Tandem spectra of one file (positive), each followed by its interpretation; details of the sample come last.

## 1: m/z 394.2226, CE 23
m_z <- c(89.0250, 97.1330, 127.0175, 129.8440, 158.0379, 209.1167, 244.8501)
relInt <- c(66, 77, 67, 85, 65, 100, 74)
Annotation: Best ion formula, uncertain: C21H32NO6+. This scan alone may not settle the call. Elutes at 522 s.

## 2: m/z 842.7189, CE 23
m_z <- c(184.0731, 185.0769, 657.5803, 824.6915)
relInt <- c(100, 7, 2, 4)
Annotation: [M+H]+ of SM 44:2;O2, C49H97N2O6P. What was isolated is the M+1 isotope of that ion. Elutes at 521 s.

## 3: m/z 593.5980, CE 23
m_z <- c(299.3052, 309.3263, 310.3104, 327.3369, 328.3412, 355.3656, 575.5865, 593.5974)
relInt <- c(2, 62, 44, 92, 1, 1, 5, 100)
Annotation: Tentatively CCCCCCCCCCCCCCCCCC(=O)NCCNC(=O)CCCCCCCCCCCCCCCCC or a related isomer (C38H76N2O2, [M+H]+). Class: Fatty Acyls. Elutes at 522 s.
Chance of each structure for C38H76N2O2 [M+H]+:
- CCCCCCCCCCCCCCCCCC(=O)NCCNC(=O)CCCCCCCCCCCCCCCCC 0.67
- not listed 0.33

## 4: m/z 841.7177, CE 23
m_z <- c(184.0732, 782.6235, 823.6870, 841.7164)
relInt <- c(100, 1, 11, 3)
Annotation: [M+H]+ of SM 44:2;O2, C49H97N2O6P. This scan alone may not settle the call. Elutes at 521 s.

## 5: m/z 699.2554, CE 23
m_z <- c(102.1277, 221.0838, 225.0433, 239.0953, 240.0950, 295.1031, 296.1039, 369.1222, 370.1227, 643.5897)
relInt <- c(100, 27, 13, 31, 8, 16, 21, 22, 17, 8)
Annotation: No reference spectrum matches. No formula scored well. The spectrum may be mixed. Elutes at 523 s.

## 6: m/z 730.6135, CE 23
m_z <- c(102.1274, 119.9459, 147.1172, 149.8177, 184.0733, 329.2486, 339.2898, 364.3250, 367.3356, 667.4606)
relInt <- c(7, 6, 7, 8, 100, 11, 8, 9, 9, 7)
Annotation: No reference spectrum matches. No formula scored well. Elutes at 522 s.

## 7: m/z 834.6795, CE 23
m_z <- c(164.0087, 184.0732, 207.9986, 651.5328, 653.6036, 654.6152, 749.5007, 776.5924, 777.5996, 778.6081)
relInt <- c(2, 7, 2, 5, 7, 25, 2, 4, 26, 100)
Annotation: Best ion formula, uncertain: C48H93NNaO8+. Some main peaks are unassigned, so the spectrum may be mixed. Elutes at 520 s.

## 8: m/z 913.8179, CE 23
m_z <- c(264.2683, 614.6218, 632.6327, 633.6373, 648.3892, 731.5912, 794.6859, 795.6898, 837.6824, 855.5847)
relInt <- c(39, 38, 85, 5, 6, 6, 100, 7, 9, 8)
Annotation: Best ion formula, uncertain: C54H109N2O8+. Elutes at 520 s.

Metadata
Sample origin: Homo sapiens
Mass spectrometer: Thermo Orbitrap Exploris 240
Sample metadata: strain: HFF-hTERT fibroblasts; time: 48 hours post infection; material: cultured fibroblast cells; treatment: mock infection; infection status: Uninfected
Project: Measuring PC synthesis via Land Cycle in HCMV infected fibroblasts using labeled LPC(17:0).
